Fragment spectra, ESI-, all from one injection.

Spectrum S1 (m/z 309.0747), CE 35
59.013	100 <C2H3O2- acetate or sugar cross-ring ion>
167.086	61 <C13H11->
204.988	48
241.086	47 <C15H13O3- (loss of CHNaO2)>
224.995	11
154.992	8
116.995	7
92.995	7 <C3H2NaO2->
68.995	6 <CH2NaO2->
78.959	5
112.985	4
132.990	4
135.006	3
120.990	3
200.996	3
180.990	3
248.997	3
152.996	2
Call: Likely 2-benzhydryloxyacetic acid, O=C(O)COC(c1ccccc1)c1ccccc1 (C15H14O3, [M-H+HCOONa]-). Likely class: Benzene and substituted derivatives. This ion alone may not settle the call. Confidence 0.73. The spectrum may be mixed. Observed at 528 s.

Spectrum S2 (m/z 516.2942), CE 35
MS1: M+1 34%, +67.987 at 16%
74.024	100 <C2H4NO2->
448.306	46
516.293	15 <C27H43NNaO7- (precursor)>
470.287	4 <C26H41NNaO5- (loss of CH2O2)>
449.309	3
386.306	3
112.985	3
Call: [M-H+HCOONa]- of C26H43NO5; probably Glycoursodeoxycholic acid, CC(CCC(=O)NCC(=O)O)C1CCC2C3C(O)CC4CC(O)CCC4(C)C3CCC12C or a near isomer. Likely class: Steroids and steroid derivatives. This ion alone may not settle the call. Confidence 0.73. Observed at 530 s.

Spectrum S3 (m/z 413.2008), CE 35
96.960	100 <HO4S->
413.199	16 <C21H33O6S- (precursor)>
205.007	3
112.985	3
94.994	3
228.990	2
200.996	2
248.997	2
268.983	2
225.013	2
269.002	2
Call: Likely formula C21H34O6S ([M-H]-, ion C21H33O6S-). Likely class: Steroids and steroid derivatives. This scan alone may not settle the call. Confidence 0.70. The spectrum may be mixed. Observed at 532 s.
Ranked candidates for C21H34O6S [M-H]-: CC(O)C1(O)CCC2C3CC=C4CC(OS(=O)(=O)O)CCC4(C)C3CCC21C (9%) | N-Palmitoyl Arginine, CC12CCC3C(CCC4CCCCC43C)C1CCC2=CC(O)(O)OS(=O)(=O)O (7%) | something else (84%)

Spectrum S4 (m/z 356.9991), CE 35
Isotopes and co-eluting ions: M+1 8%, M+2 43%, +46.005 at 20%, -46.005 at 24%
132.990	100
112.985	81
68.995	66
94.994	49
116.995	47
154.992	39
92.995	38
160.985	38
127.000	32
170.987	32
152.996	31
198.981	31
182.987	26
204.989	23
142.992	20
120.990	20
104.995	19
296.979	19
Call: No confident formula. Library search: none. Observed at 528 s.

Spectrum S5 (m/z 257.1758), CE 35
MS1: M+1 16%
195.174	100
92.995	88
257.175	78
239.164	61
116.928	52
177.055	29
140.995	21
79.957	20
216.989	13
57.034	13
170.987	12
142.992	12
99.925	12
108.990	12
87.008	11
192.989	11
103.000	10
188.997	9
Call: Likely formula C14H26O4 ([M-H]-, ion C14H25O4-). Some main peaks are unassigned, so the spectrum may be mixed. Observed at 539 s.

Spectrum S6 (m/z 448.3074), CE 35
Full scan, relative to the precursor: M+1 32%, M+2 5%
74.024	100 <C2H4NO2->
448.306	26 <C26H42NO5- (precursor)>
Call: [M-H]- of C26H43NO5; probably Glycoursodeoxycholic acid, CC(CCC(=O)NCC(=O)O)C1CCC2C3C(O)CC4CC(O)CCC4(C)C3CCC12C or a near isomer. Likely class: Steroids and steroid derivatives. Confidence 0.84. Observed at 528 s.
Ranked candidates for C26H43NO5 [M-H]-: glycodeoxycholic acid, CC(CCC(=O)NCC(=O)O)C1CCC2C3CCC4CC(O)CCC4(C)C3CC(O)C12C (30%) | Glycoursodeoxycholic acid, CC(CCC(=O)NCC(=O)O)C1CCC2C3C(O)CC4CC(O)CCC4(C)C3CCC12C (17%) | Glycohyodeoxycholic acid, CC(CCC(=O)NCC(=O)O)C1CCC2C3CC(O)C4CC(O)CCC4(C)C3CCC12C (15%) | something else (38%)

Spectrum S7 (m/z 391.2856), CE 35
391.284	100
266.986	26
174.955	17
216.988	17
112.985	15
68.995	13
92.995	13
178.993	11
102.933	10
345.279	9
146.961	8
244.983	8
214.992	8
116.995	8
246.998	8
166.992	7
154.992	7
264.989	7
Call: Best ion formula, uncertain: C24H39O4-. Some main peaks are unassigned, so the spectrum may be mixed. The spectrum may be mixed. Observed at 545 s.

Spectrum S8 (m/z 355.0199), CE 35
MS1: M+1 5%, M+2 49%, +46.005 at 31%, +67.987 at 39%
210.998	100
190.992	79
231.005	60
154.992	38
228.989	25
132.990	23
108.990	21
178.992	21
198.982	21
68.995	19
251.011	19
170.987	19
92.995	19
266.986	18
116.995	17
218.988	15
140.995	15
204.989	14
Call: No confident formula. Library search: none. Observed at 543 s.

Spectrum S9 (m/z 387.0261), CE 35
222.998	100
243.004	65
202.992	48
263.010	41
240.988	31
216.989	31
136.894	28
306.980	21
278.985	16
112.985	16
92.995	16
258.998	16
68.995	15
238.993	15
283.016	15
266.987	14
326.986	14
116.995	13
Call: No confident formula. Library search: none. The spectrum may be mixed. Observed at 554 s.

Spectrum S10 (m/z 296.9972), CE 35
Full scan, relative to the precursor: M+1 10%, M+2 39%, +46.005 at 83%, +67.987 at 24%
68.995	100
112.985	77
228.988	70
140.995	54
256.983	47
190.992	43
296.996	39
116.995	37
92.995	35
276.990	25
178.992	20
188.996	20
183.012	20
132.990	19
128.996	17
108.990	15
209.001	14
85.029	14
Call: Precursor loses HF to 276.990. No confident formula. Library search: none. Observed at 545 s.

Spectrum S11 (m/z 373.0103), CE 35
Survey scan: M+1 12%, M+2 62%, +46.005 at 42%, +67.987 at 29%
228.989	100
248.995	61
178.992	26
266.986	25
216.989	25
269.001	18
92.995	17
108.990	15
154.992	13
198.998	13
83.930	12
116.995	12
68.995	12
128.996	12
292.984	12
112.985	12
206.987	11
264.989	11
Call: Tentative formulas, best first: C16H9ClF3O5- (score 0.19, explains 76%). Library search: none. Observed at 551 s.

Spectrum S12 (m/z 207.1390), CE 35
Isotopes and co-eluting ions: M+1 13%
207.138	100 <C13H19O2- (precursor)>
152.083	10 <C9H12O2-•>
44.998	9 <CHO2->
92.995	7
68.995	6
116.995	6
151.076	4 <C9H11O2- (loss of C4H8)>
191.107	3 <C12H15O2- (loss of CH4)>
73.946	3
118.993	2
73.029	2 <C3H5O2->
192.114	2 <C12H16O2-•>
137.060	2 <C8H9O2- (loss of C5H10)>
101.940	2
59.014	1 <C2H3O2->
140.995	1
97.065	1 <C6H9O->
165.091	1 <C10H13O2- (loss of C3H6)>
Call: Likely formula C13H20O2 ([M-H]-, ion C13H19O2-). Confidence 0.85. Observed at 538 s.

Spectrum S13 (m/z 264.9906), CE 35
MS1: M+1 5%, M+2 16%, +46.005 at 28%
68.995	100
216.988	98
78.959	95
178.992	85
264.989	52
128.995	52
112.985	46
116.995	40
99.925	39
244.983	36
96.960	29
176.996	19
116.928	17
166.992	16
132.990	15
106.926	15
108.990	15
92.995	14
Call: Precursor loses HF to 244.983. No confident formula. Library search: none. Observed at 543 s.

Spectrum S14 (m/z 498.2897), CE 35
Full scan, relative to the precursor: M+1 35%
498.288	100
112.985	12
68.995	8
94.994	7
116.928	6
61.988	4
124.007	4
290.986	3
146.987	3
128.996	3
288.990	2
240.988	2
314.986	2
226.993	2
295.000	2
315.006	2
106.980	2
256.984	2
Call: Best ion formula, uncertain: C26H44NO6S-. Observed at 537 s.

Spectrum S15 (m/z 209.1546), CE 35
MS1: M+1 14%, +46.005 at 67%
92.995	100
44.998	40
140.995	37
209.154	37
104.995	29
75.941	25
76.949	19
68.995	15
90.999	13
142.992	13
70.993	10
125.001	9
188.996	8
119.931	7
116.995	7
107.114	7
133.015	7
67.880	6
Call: Composition C13H21O2-; not identified further. May be an in-source fragment. Some main peaks are unassigned, so the spectrum may be mixed. Observed at 525 s.

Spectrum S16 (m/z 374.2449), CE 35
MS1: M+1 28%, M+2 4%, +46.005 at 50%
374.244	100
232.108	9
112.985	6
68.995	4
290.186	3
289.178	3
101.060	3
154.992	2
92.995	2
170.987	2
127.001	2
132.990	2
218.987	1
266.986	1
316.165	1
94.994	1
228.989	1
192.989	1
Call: Best ion formula, uncertain: C21H32N3O3-. Observed at 541 s.

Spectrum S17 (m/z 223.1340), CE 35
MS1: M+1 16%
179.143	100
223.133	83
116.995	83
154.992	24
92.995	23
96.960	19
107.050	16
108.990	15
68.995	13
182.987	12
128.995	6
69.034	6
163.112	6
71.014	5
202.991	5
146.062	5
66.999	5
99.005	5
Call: Likely formula C13H20O3 ([M-H]-, ion C13H19O3-). Observed at 542 s.

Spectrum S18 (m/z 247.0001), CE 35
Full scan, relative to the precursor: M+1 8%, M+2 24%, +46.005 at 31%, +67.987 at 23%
178.992	100 <C7F5- (loss of CH2F2O)>
130.992	94
140.995	88
68.995	67 <CF3->
92.995	49 <C3F3->
116.928	48
128.995	45
206.986	44
116.995	25 <C5F3->
198.998	24 <C7HF6- (loss of CHFO)>
96.960	24
226.993	22 <C8HF6O- (loss of HF)>
246.999	22 <C8H2F7O- (precursor)>
108.990	22 <C3F3O->
90.998	16
99.005	15
87.008	10
176.997	10 <C7HF4O- (loss of CHF3)>
Call: Likely formula C8H3F7O ([M-H]-, ion C8H2F7O-). Confidence 0.86. Observed at 525 s.
Ranked candidates for C8H3F7O [M-H]-: 4-fluoro-3,5-bis(trifluoromethyl)phenol, Oc1cc(C(F)(F)F)c(F)c(C(F)(F)F)c1 (10%) | 2-fluoro-3,5-bis(trifluoromethyl)phenol, Oc1cc(C(F)(F)F)cc(C(F)(F)F)c1F (8%) | 3-fluoro-4,5-bis(trifluoromethyl)phenol, Oc1cc(F)c(C(F)(F)F)c(C(F)(F)F)c1 (7%) | 2-fluoro-3,4-bis(trifluoromethyl)phenol, Oc1ccc(C(F)(F)F)c(C(F)(F)F)c1F (4%) | 3-fluoro-2,5-bis(trifluoromethyl)phenol, Oc1cc(C(F)(F)F)cc(F)c1C(F)(F)F (4%) | something else (67%)

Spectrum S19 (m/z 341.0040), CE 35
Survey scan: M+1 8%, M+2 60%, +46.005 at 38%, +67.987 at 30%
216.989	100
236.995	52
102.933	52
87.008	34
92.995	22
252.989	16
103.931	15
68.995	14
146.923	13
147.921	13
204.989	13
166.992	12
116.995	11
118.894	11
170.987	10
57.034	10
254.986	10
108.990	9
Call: No confident formula. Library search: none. Observed at 552 s.

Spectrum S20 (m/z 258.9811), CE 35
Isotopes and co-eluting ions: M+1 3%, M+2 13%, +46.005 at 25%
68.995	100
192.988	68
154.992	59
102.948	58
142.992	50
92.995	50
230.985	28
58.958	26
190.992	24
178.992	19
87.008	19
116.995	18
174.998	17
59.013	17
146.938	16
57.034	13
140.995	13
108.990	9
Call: Precursor loses CO to 230.985. No confident formula. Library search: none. Observed at 524 s.

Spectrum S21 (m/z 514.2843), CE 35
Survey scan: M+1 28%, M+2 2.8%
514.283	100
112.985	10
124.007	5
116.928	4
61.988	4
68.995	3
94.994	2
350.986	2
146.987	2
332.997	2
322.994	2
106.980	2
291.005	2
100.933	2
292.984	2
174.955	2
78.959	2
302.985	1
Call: Best ion formula, uncertain: C26H44NO7S-. Observed at 537 s.

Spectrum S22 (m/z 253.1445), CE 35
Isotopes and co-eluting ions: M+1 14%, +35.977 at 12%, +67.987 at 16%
209.154	100 <C13H21O2- (loss of CO2)>
116.995	56
116.928	17
108.990	15
92.995	8
166.992	7
68.995	7
128.995	5
232.984	5
204.989	4
104.995	4
164.995	3
212.998	3
169.008	2
70.994	2
118.994	2
173.002	2
92.920	2
Call: [M-H]- of C14H22O4; best candidate, uncertain: C=C1C(=O)OC(CCCCCCCC)C1C(=O)O. Confidence 0.68. Observed at 525 s.
Ranked candidates for C14H22O4 [M-H]-: C=C1C(=O)OC(CCCCCCCC)C1C(=O)O (68%) | something else (32%)

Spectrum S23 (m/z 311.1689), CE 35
183.011	100 <C8H7O3S->
92.981	70
311.167	65 <C17H27O3S- (precursor)>
82.960	31
90.985	25 <C2H3O2S->
80.965	11 <HO3S->
180.960	8
202.991	7
68.995	7
174.955	6
146.961	6
65.958	5
222.998	5
270.999	5
250.992	4
108.990	4
204.989	4
91.989	4
Call: Best ion formula, uncertain: C17H27O3S-. Confidence 0.58. The spectrum may be mixed. Observed at 540 s.

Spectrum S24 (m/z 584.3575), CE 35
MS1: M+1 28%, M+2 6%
299.258	100 <C18H35O3->
524.334	14
224.069	10 <C7H15NO5P->
78.959	4 <O3P->
168.043	3
242.079	2
Call: Tentatively the lipid LPC 18:0;O (C26H54NO8P, [M+HCOO]-). Confidence 0.83. Observed at 553 s.

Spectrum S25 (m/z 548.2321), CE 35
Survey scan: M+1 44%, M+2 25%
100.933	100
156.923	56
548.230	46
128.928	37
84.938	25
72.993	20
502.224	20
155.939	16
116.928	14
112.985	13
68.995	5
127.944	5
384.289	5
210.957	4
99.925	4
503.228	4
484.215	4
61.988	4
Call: Precursor loses CH2O2 to 502.224. No confident formula. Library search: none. Observed at 531 s.

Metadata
Organism: Homo sapiens
Acquired on: Thermo Orbitrap Fusion Lumos Tribrid
This injection: time: day 28 after CAR T infusion; treatment: CD19 CAR T cell therapy; material: bone marrow serum; method: reversed-phase negative; clinical group: leukemia, short-term responder to CD19 CAR T therapy; outcome: Short term responders
Dataset: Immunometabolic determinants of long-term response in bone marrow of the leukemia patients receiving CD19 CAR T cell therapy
